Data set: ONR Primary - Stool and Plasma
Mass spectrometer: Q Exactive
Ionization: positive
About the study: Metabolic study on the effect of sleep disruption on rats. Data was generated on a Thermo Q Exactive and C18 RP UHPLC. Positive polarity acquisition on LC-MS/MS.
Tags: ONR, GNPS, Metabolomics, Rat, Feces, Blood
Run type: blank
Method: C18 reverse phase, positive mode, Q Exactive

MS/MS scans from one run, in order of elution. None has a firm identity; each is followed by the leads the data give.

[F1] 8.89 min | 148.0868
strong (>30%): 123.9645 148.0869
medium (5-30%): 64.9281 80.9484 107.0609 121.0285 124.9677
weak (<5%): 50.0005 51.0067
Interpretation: Tentative composition C8H10N3+.

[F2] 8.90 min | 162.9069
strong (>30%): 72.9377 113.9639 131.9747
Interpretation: Likely inorganic or metal-containing ion. (p = 0.80)

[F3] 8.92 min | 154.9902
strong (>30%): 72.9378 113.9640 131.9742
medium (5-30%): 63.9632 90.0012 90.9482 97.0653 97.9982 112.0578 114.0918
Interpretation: Likely inorganic or metal-containing ion. (p = 0.80)

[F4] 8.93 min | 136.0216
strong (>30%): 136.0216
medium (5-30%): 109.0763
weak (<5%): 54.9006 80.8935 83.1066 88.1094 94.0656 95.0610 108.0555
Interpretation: No annotation.

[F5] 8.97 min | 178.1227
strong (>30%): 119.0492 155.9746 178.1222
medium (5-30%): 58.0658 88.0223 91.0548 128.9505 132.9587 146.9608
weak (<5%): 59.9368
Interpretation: Ion formula C11H16NO+; adduct and structure open.

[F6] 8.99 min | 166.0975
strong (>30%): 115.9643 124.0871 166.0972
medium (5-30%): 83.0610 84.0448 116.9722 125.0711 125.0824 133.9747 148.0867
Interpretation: Ion formula C8H12N3O+; adduct and structure open. This scan alone may not settle the call.

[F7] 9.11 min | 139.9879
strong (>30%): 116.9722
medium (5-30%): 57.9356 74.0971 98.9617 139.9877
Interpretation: Reads as nickel adduct ion (NiC4H6N2+). (p = 0.60)

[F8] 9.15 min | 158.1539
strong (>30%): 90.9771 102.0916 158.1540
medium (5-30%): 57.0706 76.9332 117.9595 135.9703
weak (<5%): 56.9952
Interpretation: Likely formula C9H19NO ([M+H]+, ion C9H20NO+).
